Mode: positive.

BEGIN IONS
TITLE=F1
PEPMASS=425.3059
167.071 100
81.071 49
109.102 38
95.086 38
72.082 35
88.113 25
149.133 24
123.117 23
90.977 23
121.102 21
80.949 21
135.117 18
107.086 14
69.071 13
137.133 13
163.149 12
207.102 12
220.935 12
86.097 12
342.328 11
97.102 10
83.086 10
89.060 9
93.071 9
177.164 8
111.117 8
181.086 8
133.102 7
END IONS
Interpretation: Small ions: 163.149 C12H19+, 149.133 C11H17+, 137.133 C10H17+, 135.117 C10H15+, 133.102 C10H13+, 121.102 C9H13+, 111.117 C8H15+, 109.102 C8H13+, 107.086 C8H11+, 97.102 C7H13+, 95.086 C7H11+, 93.071 C7H9+, 89.060 C4H9O2+, 88.113 C5H14N+, 86.097 C5H12N+, 83.086 C6H11+, 81.071 C6H9+, 72.082 C4H10N+, 69.071 C5H9+. Observed at 6.8 min.

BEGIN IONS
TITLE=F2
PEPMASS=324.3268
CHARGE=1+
324.327 100 precursor
86.097 2 C5H12N+
98.106 1
END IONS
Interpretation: Ion C21H42NO+, likely [M+H]+ of C21H41NO; structure open. A better scan would help confirm this. Estimated probability 0.76. Observed at 6.8 min.
Chance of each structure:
1-piperidin-1-ylhexadecan-1-one, CCCCCCCCCCCCCCCC(=O)N1CCCCC1 as [M+H]+ (0.35)
N-[(2R)-1-hydroxy-3-methylbutan-2-yl]hexadecanamide, CCCCCCCCCCCCCCCC(=O)NC(CO)C(C)C as [M+H-H2O]+ (0.04)
something else (0.61)

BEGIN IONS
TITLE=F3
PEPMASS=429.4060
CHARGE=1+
338.343 100 C22H44NO+ loss of C3H9NO2
321.316 42 C22H41O+ loss of C3H12N2O2
303.306 37 C22H39+ loss of C3H14N2O3
95.086 27 C7H11+
97.102 26 C7H13+
83.086 26 C6H11+
109.102 25 C8H13+
123.117 25
135.117 21 C10H15+
111.117 20 C8H15+
359.029 20
91.058 20
81.071 18 C6H9+
116.071 17 C5H10NO2+
339.345 17
149.133 17 C11H17+
167.056 15
137.133 13 C10H17+
71.087 12 C5H11+
80.949 12
69.071 12 C5H9+
114.092 12 C6H12NO+
163.148 11 C12H19+
85.066 11 C5H9O+
139.112 10 C9H15O+
98.107 10
128.107 10 C7H14NO+
129.103 9 C6H13N2O+
END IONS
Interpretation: Best ion formula, uncertain: C25H53N2O3+. Estimated probability 0.78. Observed at 6.8 min.

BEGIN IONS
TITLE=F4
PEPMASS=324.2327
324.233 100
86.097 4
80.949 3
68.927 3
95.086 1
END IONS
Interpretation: Composition C22H30NO+; not identified further. Observed at 6.8 min.

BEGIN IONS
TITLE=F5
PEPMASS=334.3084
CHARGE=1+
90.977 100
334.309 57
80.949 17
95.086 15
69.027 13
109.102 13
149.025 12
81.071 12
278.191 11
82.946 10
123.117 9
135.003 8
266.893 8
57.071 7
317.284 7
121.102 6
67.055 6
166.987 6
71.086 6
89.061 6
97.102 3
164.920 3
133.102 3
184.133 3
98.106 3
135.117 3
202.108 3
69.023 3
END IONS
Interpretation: Small ions: 121.102 C9H13+, 109.102 C8H13+, 95.086 C7H11+, 89.061 C4H9O2+, 81.071 C6H9+, 71.086 C5H11+, 67.055 C5H7+. Observed at 6.8 min.

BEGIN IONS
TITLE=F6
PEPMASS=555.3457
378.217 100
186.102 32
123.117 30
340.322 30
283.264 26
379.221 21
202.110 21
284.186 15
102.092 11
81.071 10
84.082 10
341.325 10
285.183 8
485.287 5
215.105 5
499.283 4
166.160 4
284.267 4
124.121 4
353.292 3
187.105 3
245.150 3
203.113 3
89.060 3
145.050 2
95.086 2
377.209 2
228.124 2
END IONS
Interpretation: Small ions: 102.092 C5H12NO+, 84.082 C5H10N+, 81.071 C6H9+. Observed at 6.8 min.

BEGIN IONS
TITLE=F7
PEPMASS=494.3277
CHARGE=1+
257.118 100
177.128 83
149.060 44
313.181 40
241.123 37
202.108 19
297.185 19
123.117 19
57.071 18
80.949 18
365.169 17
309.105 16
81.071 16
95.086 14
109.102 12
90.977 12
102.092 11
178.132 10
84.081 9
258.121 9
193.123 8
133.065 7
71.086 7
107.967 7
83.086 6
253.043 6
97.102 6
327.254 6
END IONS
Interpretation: Formula candidates: C31H44NO4+, score 0.72. Assuming C31H44NO4+: main product ions: 327.254 C19H35O4+, 313.181 C20H25O3+, 297.185 C20H25O2+, 257.118 C16H17O3+, 241.123 C16H17O2+, 202.108 C9H16NO4+, 193.123 C12H17O2+, 177.128 C12H17O+, 149.060 C9H9O2+, 133.065 C9H9O+, 109.102 C8H13+, 102.092 C5H12NO+, 97.102 C7H13+, 95.086 C7H11+, 84.081 C5H10N+, 83.086 C6H11+, 81.071 C6H9+, 71.086 C5H11+, 57.071 C4H9+. Observed at 6.8 min.

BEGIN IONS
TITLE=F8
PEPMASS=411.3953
151.076 100 C9H11O2+
72.082 49 C4H10N+
191.107 35
81.071 31 C6H9+
189.092 31
109.102 22 C8H13+
86.097 21 C5H12N+
203.107 21
95.086 20 C7H11+
327.079 19
123.117 16
121.102 15 C9H13+
107.086 14 C8H11+
152.080 14
135.117 13 C10H15+
150.068 12
206.130 10
204.110 9
149.133 8 C11H17+
202.109 7
93.071 7 C7H9+
80.949 7
192.111 7
69.071 7 C5H9+
205.124 7
190.095 6
97.102 6 C7H13+
177.092 6
END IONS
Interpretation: Best ion formula, uncertain: C25H51N2O2+. Another ion of the same compound would help confirm this. Estimated probability 0.75. Observed at 6.8 min.

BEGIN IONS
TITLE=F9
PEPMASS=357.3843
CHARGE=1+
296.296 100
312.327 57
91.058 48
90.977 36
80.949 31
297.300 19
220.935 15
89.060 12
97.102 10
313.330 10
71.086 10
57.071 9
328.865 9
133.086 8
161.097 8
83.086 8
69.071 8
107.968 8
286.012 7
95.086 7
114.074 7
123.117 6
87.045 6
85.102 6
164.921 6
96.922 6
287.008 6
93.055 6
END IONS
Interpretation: Mass differences fit C2H7N to 312.327. Small ions: 133.086 C6H13O3+, 97.102 C7H13+, 95.086 C7H11+, 93.055 C3H9O3+, 89.060 C4H9O2+, 87.045 C4H7O2+, 85.102 C6H13+, 83.086 C6H11+, 71.086 C5H11+, 69.071 C5H9+, 57.071 C4H9+. Observed at 6.8 min.

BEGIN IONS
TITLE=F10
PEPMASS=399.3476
97.102 100 C7H13+
83.086 75 C6H11+
111.117 59 C8H15+
146.118 52
69.071 52 C5H9+
71.086 50 C5H11+
57.071 40 C4H9+
123.117 36
91.055 35 C7H7+
85.102 34 C6H13+
311.295 22 C20H39O2+ loss of C4H8O2
368.353 21
129.055 19 C6H9O3+
80.949 18
81.071 15 C6H9+
101.060 13 C5H9O2+
346.223 13
125.133 13 C9H17+
95.086 12 C7H11+
111.045 12 C6H7O2+
147.065 12 C6H11O4+
102.092 10
55.055 9 C4H7+
106.087 9
61.029 7 C2H5O2+
109.102 7 C8H13+
369.356 7
89.060 5
END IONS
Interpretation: Ion C24H47O4+, likely [M+H]+ of C24H46O4; structure open. Estimated probability 0.86. Observed at 6.8 min.

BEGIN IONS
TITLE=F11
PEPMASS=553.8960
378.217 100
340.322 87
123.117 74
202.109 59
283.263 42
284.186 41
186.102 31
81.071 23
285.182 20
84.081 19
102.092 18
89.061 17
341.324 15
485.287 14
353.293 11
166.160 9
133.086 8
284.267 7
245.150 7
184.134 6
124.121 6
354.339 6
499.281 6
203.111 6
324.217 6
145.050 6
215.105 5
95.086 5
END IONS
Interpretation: Small ions: 166.160 C11H20N+, 102.092 C5H12NO+, 89.061 C4H9O2+, 84.081 C5H10N+, 81.071 C6H9+. Observed at 6.8 min.

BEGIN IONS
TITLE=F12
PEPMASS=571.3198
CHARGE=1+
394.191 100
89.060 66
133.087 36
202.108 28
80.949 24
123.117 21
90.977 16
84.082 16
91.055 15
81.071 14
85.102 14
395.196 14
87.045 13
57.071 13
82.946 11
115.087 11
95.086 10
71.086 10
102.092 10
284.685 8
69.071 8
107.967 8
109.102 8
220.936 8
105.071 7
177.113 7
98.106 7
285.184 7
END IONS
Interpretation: Small ions: 133.087 C6H13O3+, 115.087 C5H11N2O+, 109.102 C8H13+, 105.071 C8H9+, 102.092 C5H12NO+, 95.086 C7H11+, 91.055 C7H7+, 89.060 C4H9O2+, 87.045 C4H7O2+, 85.102 C6H13+, 84.082 C5H10N+, 81.071 C6H9+, 71.086 C5H11+, 69.071 C5H9+, 57.071 C4H9+. Observed at 6.8 min.

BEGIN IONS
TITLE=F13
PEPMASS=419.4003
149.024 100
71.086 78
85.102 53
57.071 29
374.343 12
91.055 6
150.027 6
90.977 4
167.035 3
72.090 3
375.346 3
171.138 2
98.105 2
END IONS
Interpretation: Mass differences fit C2H7N to 374.343. Small ions: 91.055 C7H7+, 85.102 C6H13+, 71.086 C5H11+, 57.071 C4H9+. Observed at 6.9 min.

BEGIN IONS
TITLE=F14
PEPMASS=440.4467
422.437 100 C28H56NO+ loss of H2O
315.157 46
423.439 30
440.449 24 precursor
171.006 14
102.092 11 C5H12NO+
123.117 8
81.071 7 C6H9+
189.016 7
83.086 6 C6H11+
95.086 6 C7H11+
97.102 6 C7H13+
90.977 6
57.071 6 C4H9+
71.086 5 C5H11+
156.176 5 C10H22N+
89.061 3
85.102 3
109.102 3
111.117 3
422.494 2
114.092 2
80.949 2
121.102 2
84.081 2
128.107 2
69.071 2
202.108 2
END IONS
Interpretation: Best ion formula, uncertain: C28H58NO2+. Estimated probability 0.76. Observed at 6.9 min.

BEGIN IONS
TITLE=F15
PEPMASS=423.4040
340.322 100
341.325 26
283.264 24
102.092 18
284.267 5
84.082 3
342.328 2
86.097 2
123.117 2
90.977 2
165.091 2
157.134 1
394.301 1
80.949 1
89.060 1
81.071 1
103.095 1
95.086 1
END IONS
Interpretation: Best ion formula, uncertain: C27H52NO2+. What was isolated is the M+1 isotope of that ion. Estimated probability 0.88. Observed at 6.9 min.

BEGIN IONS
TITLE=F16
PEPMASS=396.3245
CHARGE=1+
396.326 100 precursor
293.187 69
95.086 61 C7H11+
109.102 60 C8H13+
80.949 58
97.102 56 C7H13+
81.071 55 C6H9+
123.117 54
83.086 50 C6H11+
223.144 49
69.071 44 C5H9+
111.117 37 C8H15+
82.946 34
57.071 32 C4H9+
71.086 28 C5H11+
138.128 24 C9H16N+
149.133 23 C11H17+
137.133 23 C10H17+
90.977 22
121.102 19 C9H13+
135.117 19 C10H15+
107.967 17
367.261 17
85.102 17 C6H13+
241.156 17
164.921 15
202.108 15
67.055 15 C5H7+
END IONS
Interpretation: Best ion formula, uncertain: C25H43NNaO+. Another ion of the same compound would help confirm this. Estimated probability 0.78. Observed at 6.9 min.

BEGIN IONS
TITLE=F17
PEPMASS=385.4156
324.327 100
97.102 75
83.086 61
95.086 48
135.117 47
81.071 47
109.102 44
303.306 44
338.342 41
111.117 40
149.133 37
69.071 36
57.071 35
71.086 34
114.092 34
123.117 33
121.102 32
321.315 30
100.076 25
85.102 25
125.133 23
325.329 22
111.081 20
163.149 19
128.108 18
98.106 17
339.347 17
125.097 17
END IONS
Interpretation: Small ions: 163.149 C12H19+, 149.133 C11H17+, 135.117 C10H15+, 128.108 C7H14NO+, 125.133 C9H17+, 125.097 C8H13O+, 121.102 C9H13+, 114.092 C6H12NO+, 111.117 C8H15+, 111.081 C7H11O+, 109.102 C8H13+, 100.076 C5H10NO+, 97.102 C7H13+, 95.086 C7H11+, 85.102 C6H13+, 83.086 C6H11+, 81.071 C6H9+, 71.086 C5H11+, 69.071 C5H9+, 57.071 C4H9+. Formula candidates: C24H53N2O+, score 0.21. Observed at 6.9 min.

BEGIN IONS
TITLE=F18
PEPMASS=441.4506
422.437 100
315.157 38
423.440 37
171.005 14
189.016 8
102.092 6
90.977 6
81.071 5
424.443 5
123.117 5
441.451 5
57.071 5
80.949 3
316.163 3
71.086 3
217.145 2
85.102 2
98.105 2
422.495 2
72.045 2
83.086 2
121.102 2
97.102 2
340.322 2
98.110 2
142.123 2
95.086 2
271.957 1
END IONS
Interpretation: Best ion formula, uncertain: C28H58NO2+. What was isolated is the M+1 isotope of that ion. Estimated probability 0.74. Observed at 6.9 min.

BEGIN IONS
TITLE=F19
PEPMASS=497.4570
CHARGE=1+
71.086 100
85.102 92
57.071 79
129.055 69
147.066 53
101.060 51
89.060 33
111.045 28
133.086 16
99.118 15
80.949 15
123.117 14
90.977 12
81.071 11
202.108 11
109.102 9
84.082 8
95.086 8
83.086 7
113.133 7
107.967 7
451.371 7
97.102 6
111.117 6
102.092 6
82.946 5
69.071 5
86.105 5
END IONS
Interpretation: Small ions: 133.086 C6H13O3+, 129.055 C6H9O3+, 113.133 C8H17+, 111.117 C8H15+, 111.045 C6H7O2+, 109.102 C8H13+, 102.092 C5H12NO+, 101.060 C5H9O2+, 99.118 C7H15+, 97.102 C7H13+, 95.086 C7H11+, 89.060 C4H9O2+, 85.102 C6H13+, 84.082 C5H10N+, 83.086 C6H11+, 81.071 C6H9+, 71.086 C5H11+, 57.071 C4H9+. Observed at 6.9 min.

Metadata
Sample origin: Mus musculus
MS platform: Q Exactive Plus
Study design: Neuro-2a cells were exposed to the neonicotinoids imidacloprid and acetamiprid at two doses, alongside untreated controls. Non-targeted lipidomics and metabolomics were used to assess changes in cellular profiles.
Material: cells
Strain: Neuro-2a
Treatment: untreated control
Dose: 0
Title: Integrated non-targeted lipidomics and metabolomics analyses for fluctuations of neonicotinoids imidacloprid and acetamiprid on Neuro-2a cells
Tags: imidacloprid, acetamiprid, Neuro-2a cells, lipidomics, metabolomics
